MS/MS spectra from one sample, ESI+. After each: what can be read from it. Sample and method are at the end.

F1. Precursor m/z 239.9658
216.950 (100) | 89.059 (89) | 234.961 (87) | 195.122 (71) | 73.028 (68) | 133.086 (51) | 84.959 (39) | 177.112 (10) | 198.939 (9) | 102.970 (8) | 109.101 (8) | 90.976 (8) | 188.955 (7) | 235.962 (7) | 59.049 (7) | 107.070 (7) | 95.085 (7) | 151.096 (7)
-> No confident formula. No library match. RT 417 s.

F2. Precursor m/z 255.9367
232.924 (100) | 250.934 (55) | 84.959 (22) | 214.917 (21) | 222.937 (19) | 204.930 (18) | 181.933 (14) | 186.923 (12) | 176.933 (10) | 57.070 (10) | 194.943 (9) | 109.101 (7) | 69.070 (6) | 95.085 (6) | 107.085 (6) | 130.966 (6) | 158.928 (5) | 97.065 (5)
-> Reads as inorganic or metal-containing ion. Estimated probability 0.80. RT 416 s.

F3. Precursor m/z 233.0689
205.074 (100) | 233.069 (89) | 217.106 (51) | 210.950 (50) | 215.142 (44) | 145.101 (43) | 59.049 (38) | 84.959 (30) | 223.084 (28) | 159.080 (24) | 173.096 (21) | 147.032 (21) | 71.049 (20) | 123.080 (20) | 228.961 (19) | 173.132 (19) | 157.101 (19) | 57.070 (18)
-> Mass differences fit CO to 205.074. Small ions: 123.080 C8H11O+, 71.049 C4H7O+, 59.049 C3H7O+, 57.070 C4H9+. No confident formula. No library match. RT 417 s.

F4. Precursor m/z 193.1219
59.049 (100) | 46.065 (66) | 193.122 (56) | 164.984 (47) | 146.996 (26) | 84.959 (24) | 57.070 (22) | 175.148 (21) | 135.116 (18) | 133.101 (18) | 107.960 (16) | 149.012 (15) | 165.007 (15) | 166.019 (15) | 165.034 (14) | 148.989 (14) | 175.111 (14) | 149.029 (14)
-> Mass differences fit H2O to 175.111, C2H4O2 to 133.101. Ion C12H17O2+, likely [M+H]+ of C12H16O2; structure open. RT 418 s.

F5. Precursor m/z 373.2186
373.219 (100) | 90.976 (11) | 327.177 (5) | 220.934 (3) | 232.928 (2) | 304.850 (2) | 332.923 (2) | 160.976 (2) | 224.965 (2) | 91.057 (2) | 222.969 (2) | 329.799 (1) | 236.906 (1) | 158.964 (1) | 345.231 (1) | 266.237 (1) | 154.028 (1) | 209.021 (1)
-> Mass differences fit C2H6O to 327.177. Composition C17H34NaO7+; not identified further. This ion alone may not settle the call. RT 417 s.

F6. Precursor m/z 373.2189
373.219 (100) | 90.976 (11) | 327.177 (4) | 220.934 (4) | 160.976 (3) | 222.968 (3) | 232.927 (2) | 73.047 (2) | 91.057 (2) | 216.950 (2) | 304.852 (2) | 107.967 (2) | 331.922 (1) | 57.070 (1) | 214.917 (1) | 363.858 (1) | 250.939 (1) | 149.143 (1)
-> Mass differences fit C2H6O to 327.177. Tentative composition C17H34NaO7+. This ion alone may not settle the call. RT 416 s.

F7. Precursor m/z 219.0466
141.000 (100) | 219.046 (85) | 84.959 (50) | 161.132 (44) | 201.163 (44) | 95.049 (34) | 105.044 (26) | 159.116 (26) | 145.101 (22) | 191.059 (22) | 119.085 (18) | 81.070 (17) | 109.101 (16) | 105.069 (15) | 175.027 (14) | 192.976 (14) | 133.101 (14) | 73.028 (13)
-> Mass differences fit C6H6 to 141.000. [M+H]+ of C12H10O2S: Diphenylsulfone, O=S(=O)(c1ccccc1)c1ccccc1. RT 417 s.

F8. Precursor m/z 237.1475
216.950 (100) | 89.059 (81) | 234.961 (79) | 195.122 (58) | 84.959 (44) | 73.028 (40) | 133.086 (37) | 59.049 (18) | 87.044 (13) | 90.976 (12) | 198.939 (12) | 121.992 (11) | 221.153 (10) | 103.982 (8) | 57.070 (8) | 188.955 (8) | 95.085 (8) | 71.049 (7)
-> Ion C14H21O3+, likely [M+H]+ of C14H20O3; structure open. Some main peaks are unassigned, so the spectrum may be mixed. RT 417 s.

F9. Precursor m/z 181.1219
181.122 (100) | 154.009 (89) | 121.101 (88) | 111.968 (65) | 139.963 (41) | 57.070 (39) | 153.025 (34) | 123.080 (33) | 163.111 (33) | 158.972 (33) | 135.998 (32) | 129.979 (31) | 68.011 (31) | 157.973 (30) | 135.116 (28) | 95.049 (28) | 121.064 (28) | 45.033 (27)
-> Mass differences fit H2O to 163.111, CH2O2 to 135.116, C2H4O2 to 121.101. Ion C11H17O2+, likely [M+H]+ of C11H16O2; structure open. RT 417 s.

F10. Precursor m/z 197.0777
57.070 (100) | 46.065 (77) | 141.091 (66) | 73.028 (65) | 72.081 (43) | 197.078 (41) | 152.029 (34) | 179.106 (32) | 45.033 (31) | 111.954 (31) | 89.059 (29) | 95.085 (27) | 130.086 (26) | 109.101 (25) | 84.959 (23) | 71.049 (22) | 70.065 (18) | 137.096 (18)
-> Small ions: 141.091 C8H13O2+, 130.086 C6H12NO2+, 95.085 C7H11+, 89.059 C4H9O2+, 73.028 C3H5O2+, 71.049 C4H7O+, 57.070 C4H9+, 45.033 C2H5O+. Commonly read as 89.059 (polyethylene glycol unit), though other structures fit. No confident formula. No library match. RT 416 s.

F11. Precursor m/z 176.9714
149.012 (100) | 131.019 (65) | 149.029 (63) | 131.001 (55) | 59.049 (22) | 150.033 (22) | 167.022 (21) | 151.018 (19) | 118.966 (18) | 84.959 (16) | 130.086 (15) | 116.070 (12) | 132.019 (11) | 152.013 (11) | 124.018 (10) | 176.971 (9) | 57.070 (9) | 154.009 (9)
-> No confident formula. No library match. RT 417 s.

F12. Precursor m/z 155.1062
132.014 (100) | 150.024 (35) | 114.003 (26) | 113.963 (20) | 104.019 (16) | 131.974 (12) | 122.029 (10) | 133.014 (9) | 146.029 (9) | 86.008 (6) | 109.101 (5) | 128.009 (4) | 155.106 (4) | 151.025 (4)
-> Tentative composition C9H15O2+. Some main peaks are unassigned, so the spectrum may be mixed. RT 416 s.

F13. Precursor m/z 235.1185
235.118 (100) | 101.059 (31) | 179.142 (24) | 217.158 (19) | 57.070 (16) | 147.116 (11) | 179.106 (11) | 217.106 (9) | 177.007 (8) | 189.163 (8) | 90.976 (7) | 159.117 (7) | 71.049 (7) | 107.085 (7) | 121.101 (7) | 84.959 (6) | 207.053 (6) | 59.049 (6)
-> Small ions: 159.117 C12H15+, 107.085 C8H11+, 101.059 C5H9O2+, 71.049 C4H7O+, 59.049 C3H7O+, 57.070 C4H9+. No confident formula. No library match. RT 416 s.

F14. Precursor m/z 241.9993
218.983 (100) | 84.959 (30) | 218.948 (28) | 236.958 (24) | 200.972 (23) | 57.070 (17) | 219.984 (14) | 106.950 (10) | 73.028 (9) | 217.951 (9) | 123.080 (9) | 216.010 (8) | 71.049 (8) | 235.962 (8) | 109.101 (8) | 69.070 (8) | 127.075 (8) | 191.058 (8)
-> No confident formula. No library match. RT 416 s.

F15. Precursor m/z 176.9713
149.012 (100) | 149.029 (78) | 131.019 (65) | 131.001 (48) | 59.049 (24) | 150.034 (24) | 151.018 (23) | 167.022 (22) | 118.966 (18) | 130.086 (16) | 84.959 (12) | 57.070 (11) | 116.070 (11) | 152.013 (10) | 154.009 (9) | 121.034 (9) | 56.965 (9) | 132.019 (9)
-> No confident formula. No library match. RT 416 s.

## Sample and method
Species: Archangium primigenium
Acquired on: Orbitrap Fusion
Method: Orbitrap Fusion
Title: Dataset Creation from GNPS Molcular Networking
